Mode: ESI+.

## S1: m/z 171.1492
55.0549: 14 = C4H7+ loss of C5H12N2O; 72.0450: 83 = C3H6NO+ loss of C6H13N; 83.0860: 25 = C6H11+ loss of C3H8N2O; 89.0714: 100 = C3H9N2O+ loss of C6H10; 100.1125: 15 = C6H14N+ loss of C3H5NO; 171.1492: 93 = C9H19N2O+ precursor
Result: Likely formula C9H18N2O ([M+H]+, ion C9H19N2O+). It comes off at 3.8 min.
Candidates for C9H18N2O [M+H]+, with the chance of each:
  3-Cyclohexyl-1,1-dimethylurea, CN(C)C(=O)NC1CCCCC1, p=0.28
  none of these, p=0.72

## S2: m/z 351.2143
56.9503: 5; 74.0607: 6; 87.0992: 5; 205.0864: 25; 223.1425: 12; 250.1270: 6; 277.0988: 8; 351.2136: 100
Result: Ion formula C18H32NaO5+; adduct and structure open. This ion alone may not settle the call. It comes off at 3.8 min.

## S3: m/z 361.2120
57.0706: 11 = C4H9+; 74.0970: 100 = C4H12N+; 275.1234: 6
Result: Best ion formula, uncertain: C20H29N2O4+. It comes off at 3.8 min.

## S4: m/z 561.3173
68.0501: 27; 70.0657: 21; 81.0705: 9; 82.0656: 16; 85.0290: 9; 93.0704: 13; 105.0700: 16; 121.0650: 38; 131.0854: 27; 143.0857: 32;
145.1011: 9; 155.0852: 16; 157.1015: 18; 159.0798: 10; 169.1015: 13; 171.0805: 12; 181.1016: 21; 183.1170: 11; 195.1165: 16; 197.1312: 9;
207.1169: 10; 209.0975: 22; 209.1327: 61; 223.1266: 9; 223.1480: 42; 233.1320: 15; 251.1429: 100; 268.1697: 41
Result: Fragments with one fitting formula: 171.0805 C12H11O+, 169.1015 C13H13+, 157.1015 C12H13+, 145.1011 C11H13+, 143.0857 C11H11+, 131.0854 C10H11+, 121.0650 C8H9O+, 105.0700 C8H9+, 93.0704 C7H9+, 85.0290 C4H5O2+, 82.0656 C5H8N+, 81.0705 C6H9+, 70.0657 C4H8N+. It comes off at 3.9 min.

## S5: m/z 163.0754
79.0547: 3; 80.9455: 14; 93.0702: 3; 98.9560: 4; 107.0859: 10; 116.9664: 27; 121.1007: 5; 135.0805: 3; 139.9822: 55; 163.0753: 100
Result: Ion formula C10H11O2+; adduct and structure open. This ion alone may not settle the call. It comes off at 3.8 min.

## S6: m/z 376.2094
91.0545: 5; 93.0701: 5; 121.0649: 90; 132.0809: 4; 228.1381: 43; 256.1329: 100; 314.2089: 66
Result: Fragments with one fitting formula: 121.0649 C8H9O+, 93.0701 C7H9+, 91.0545 C7H7+. It comes off at 3.7 min.

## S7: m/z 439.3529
58.0658: 10 = C3H8N+; 74.0604: 3 = C3H8NO+; 81.0701: 2 = C6H9+; 83.0493: 1 = C5H7O+; 149.0960: 2 = C10H13O+; 166.1228: 2 = C10H16NO+; 182.1177: 3 = C10H16NO2+; 200.1282: 11 = C10H18NO3+; 238.2172: 2 = C15H28NO+; 240.1596: 3 = C13H22NO3+ loss of C12H25NO;
256.2271: 28 = C15H30NO2+ loss of C10H17NO2; 257.1862: 2 = C13H25N2O3+ loss of C12H22O; 338.2674: 3; 439.3531: 100 = C25H47N2O4+ precursor
Result: [M+H]+ of C25H46N2O4; best candidate, uncertain: CC1(C)CC2(CC(C)(C)N1)OC1(CCCCCCCCCCC1)N(CC(O)CO)C2=O. Likely class: Azaspirodecane derivatives. It comes off at 3.8 min.
Candidates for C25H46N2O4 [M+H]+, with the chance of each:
  CC1(C)CC2(CC(C)(C)N1)OC1(CCCCCCCCCCC1)N(CC(O)CO)C2=O, p=0.62
  none of these, p=0.38

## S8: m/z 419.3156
57.0705: 47 = C4H9+; 71.0862: 100 = C5H11+; 85.1017: 50 = C6H13+; 149.0234: 84 = C8H5O3+
Result: Likely formula C26H42O4 ([M+H]+, ion C26H43O4+). Likely class: Benzene and substituted derivatives. It comes off at 3.9 min.
Candidates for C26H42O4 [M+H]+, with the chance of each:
  Diisononyl phthalate, CC(C)CCCCCCOC(=O)c1ccccc1C(=O)OCCCCCCC(C)C, p=0.30
  Bis(3,5,5-trimethylhexyl) phthalate, CC(CCOC(=O)c1ccccc1C(=O)OCCC(C)CC(C)(C)C)CC(C)(C)C, p=0.05
  bis(2,4-dimethylheptyl) benzene-1,2-dicarboxylate, CCCC(C)CC(C)COC(=O)c1ccccc1C(=O)OCC(C)CC(C)CCC, p=0.03
  none of these, p=0.62

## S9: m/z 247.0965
57.0342: 5 = C3H5O+ loss of C11H10O3; 89.9018: 6; 94.0630: 6; 105.0699: 8 = C8H9+ loss of C6H6O4; 105.9212: 6; 106.8891: 5; 119.0857: 20 = C9H11+ loss of C5H4O4; 124.0871: 100; 127.9255: 5; 143.0855: 35 = C11H11+ loss of C3H4O4;
147.0804: 12 = C10H11O+ loss of C4H4O3; 157.1008: 19 = C12H13+ loss of C2H2O4; 159.0804: 86 = C11H11O+ loss of C3H4O3; 173.0591: 9; 173.0952: 9; 185.0952: 13; 190.0647: 6; 203.0702: 15 = C12H11O3+ loss of C2H4O; 229.0862: 24 = C14H13O3+ loss of H2O; 247.0954: 8 = C14H15O4+ precursor
Result: Ion formula C14H15O4+; adduct and structure open. It comes off at 3.7 min.
Candidates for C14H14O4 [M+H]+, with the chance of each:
  Cc1c2c(cc3c1C(=O)C(C)(O)C3)C(=O)OCC2, p=0.08
  7-hydroxy-4,8-dimethyl-6-propanoylchromen-2-one, CCC(=O)c1cc2c(C)cc(=O)oc2c(C)c1O, p=0.03
  none of these, p=0.89

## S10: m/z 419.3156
57.0705: 45 = C4H9+; 71.0861: 100 = C5H11+; 74.0972: 6; 85.1017: 50 = C6H13+; 149.0234: 78 = C8H5O3+; 218.8615: 4; 218.8906: 19; 218.9215: 5; 277.2401: 4; 303.3351: 4
Result: Likely formula C26H42O4 ([M+H]+, ion C26H43O4+). Likely class: Benzene and substituted derivatives. It comes off at 3.6 min.
Candidates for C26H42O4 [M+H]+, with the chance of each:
  Diisononyl phthalate, CC(C)CCCCCCOC(=O)c1ccccc1C(=O)OCCCCCCC(C)C, p=0.30
  Bis(3,5,5-trimethylhexyl) phthalate, CC(CCOC(=O)c1ccccc1C(=O)OCCC(C)CC(C)(C)C)CC(C)(C)C, p=0.05
  bis(2,4-dimethylheptyl) benzene-1,2-dicarboxylate, CCCC(C)CC(C)COC(=O)c1ccccc1C(=O)OCC(C)CC(C)CCC, p=0.03
  none of these, p=0.62

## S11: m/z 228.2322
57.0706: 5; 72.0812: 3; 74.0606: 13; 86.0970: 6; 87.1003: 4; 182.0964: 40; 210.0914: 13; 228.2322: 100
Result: Best ion formula, uncertain: C14H30NO+. It comes off at 3.7 min.

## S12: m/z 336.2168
67.0549: 6 = C5H7+; 69.0706: 9 = C5H9+; 70.0658: 100 = C4H8N+; 84.0813: 32 = C5H10N+; 91.0546: 6 = C7H7+; 93.0702: 6 = C7H9+; 96.0810: 4 = C6H10N+; 105.0702: 16 = C8H9+; 107.0856: 4 = C8H11+; 117.0700: 5 = C9H9+;
119.0857: 37 = C9H11+; 121.0650: 28 = C8H9O+; 131.0856: 7 = C10H11+; 133.1011: 14 = C10H13+; 145.0649: 7 = C10H9O+ loss of C9H21NO3; 145.1013: 29 = C11H13+ loss of C8H17NO4; 159.0806: 17 = C11H11O+ loss of C8H19NO3; 159.1168: 41 = C12H15+ loss of C7H15NO4; 161.1324: 82 = C12H17+ loss of C7H13NO4; 184.1329: 5 = C10H18NO2+ loss of C9H12O2;
186.1274: 6 = C13H16N+ loss of C6H14O4; 187.1116: 52 = C13H15O+ loss of C6H15NO3; 204.1383: 35 = C13H18NO+ loss of C6H12O3; 205.1218: 17 = C13H17O2+ loss of C6H13NO2; 300.1956: 4 = C19H26NO2+ loss of 2 H2O; 318.2057: 4
Result: Likely formula C19H29NO4 ([M+H]+, ion C19H30NO4+). It comes off at 3.7 min.

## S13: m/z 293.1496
55.0549: 12 = C4H7+; 67.0549: 14 = C5H7+; 69.0704: 27 = C5H9+; 79.0548: 10 = C6H7+; 81.0704: 17 = C6H9+; 83.0862: 12 = C6H11+; 93.0702: 14 = C7H9+; 95.0498: 7 = C6H7O+ loss of C9H14N2O3; 95.0858: 11 = C7H11+ loss of C8H10N2O4; 105.0702: 12 = C8H9+ loss of C7H12N2O4;
106.0654: 7 = C7H8N+ loss of C8H13NO4; 107.0856: 9 = C8H11+ loss of C7H10N2O4; 109.1013: 9 = C8H13+ loss of C7H8N2O4; 112.1124: 22 = C7H14N+ loss of C8H7NO4; 119.0858: 8 = C9H11+ loss of C6H10N2O4; 121.1013: 9 = C9H13+ loss of C6H8N2O4; 133.1010: 11 = C10H13+ loss of C5H8N2O4; 134.0601: 75 = C8H8NO+ loss of C7H13NO3; 149.0233: 12 = C8H5O3+ loss of C7H16N2O; 159.1168: 8 = C12H15+ loss of C3H6N2O4;
162.0547: 92 = C9H8NO2+ loss of C6H13NO2; 163.0868: 17 = C9H11N2O+ loss of C6H10O3; 179.0822: 11 = C9H11N2O2+ loss of C6H10O2; 191.0815: 25 = C10H11N2O2+ loss of C5H10O2; 219.1486: 34; 224.9131: 9; 247.1437: 100 = C14H19N2O2+ loss of CH2O2; 275.2011: 16
Result: Likely formula C15H20N2O4 ([M+H]+, ion C15H21N2O4+). Likely class: Carboxylic acids and derivatives. It comes off at 3.8 min.

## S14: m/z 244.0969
68.0501: 6 = C4H6N+ loss of C10H8O3; 80.0501: 6 = C5H6N+ loss of C9H8O3; 91.0546: 21 = C7H7+ benzyl/tropylium; 103.0545: 15 = C8H7+ loss of C6H7NO3; 105.0703: 15 = C8H9+ loss of C6H5NO3; 107.0496: 11 = C7H7O+ loss of C7H7NO2; 131.0493: 27 = C9H7O+ loss of C5H7NO2; 168.0808: 19 = C12H10N+ loss of C2H4O3; 170.0964: 100 = C12H12N+ loss of C2H2O3; 180.0810: 6 = C13H10N+ loss of CH2O2 + H2O;
198.0914: 52 = C13H12NO+ loss of CH2O2; 216.1019: 41 = C13H14NO2+ loss of CO
Result: Likely 2-(2-formylpyrrol-1-yl)-3-phenylpropanoic acid, O=Cc1cccn1C(Cc1ccccc1)C(=O)O (C14H13NO3, [M+H]+). It comes off at 3.9 min.
Candidates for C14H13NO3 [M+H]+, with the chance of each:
  2-(2-formylpyrrol-1-yl)-3-phenylpropanoic acid, O=Cc1cccn1C(Cc1ccccc1)C(=O)O, p=0.71
  O=C(O)C1=CCC2C(Cc3ccccc3)C(=O)N12, p=0.04
  none of these, p=0.25

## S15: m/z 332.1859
57.0341: 11 = C3H5O+; 74.0969: 8 = C4H12N+; 103.0395: 38 = C4H7O3+; 164.1049: 6; 172.0750: 18; 212.0145: 5; 228.1409: 7; 230.1532: 17; 242.1547: 13 = C16H20NO+ loss of C3H6O3; 272.1639: 19;
325.7006: 6; 332.1851: 100 = C19H26NO4+ precursor
Result: Best ion formula, uncertain: C19H26NO4+. It comes off at 3.6 min.

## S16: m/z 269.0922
185.0704: 14 = C11H9N2O+ loss of C4H4O2; 218.2703: 9; 223.0867: 100 = C14H11N2O+ loss of CH2O2; 251.0815: 61 = C15H11N2O2+ loss of H2O; 269.0921: 36 = C15H13N2O3+ precursor
Result: [M+H]+ of C15H12N2O3; best candidate, uncertain: 4-oxo-4-(9H-pyrido[3,4-b]indol-1-yl)butanoic acid, O=C(O)CCC(=O)c1nccc2c1[nH]c1ccccc12. It comes off at 3.9 min.
Candidates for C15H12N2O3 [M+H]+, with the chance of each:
  4-oxo-4-(9H-pyrido[3,4-b]indol-1-yl)butanoic acid, O=C(O)CCC(=O)c1nccc2c1[nH]c1ccccc12, p=0.54
  none of these, p=0.46

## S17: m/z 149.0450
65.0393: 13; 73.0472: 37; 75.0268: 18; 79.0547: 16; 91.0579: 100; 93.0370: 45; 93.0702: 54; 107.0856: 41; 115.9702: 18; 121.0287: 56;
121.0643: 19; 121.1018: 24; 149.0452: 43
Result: Fragments with one fitting formula: 79.0547 C6H7+. It comes off at 3.6 min.

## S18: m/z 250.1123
69.0705: 18 = C5H9+ from *CC=C(C)C; 134.0461: 4 = C5H4N5+ loss of C6H12S; 182.0495: 100 = C6H8N5S+ from *Nc1nc(SC)nc2nc[nH]c12; 194.0494: 11 = C7H8N5S+ from *CNc1nc(SC)nc2nc[nH]c12; 204.1014: 4; 250.1119: 26 = C11H16N5S+ precursor
Result: Likely N-(3-methylbut-2-enyl)-2-methylsulfanyl-7H-purin-6-amine, CSc1nc(NCC=C(C)C)c2[nH]cnc2n1 (C11H15N5S, [M+H]+). Likely class: Imidazopyrimidines. It comes off at 3.7 min.
Candidates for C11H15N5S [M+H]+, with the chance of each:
  N-(3-methylbut-2-enyl)-2-methylsulfanyl-7H-purin-6-amine, CSc1nc(NCC=C(C)C)c2[nH]cnc2n1, p=0.73
  none of these, p=0.27

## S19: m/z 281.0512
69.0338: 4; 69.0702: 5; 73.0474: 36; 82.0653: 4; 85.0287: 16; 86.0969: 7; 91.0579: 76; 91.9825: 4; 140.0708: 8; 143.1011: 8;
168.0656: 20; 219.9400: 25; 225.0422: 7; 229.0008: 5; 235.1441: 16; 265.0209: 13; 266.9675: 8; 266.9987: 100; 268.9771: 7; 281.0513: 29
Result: Reads as siloxane background ion. It comes off at 3.9 min.

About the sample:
The study covers: Botrytis cinerea, Bacillus subtilis
MS platform: Q Exactive HF
Method: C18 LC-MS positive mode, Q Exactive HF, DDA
Study: Botrytis-Bacillus - Interaction
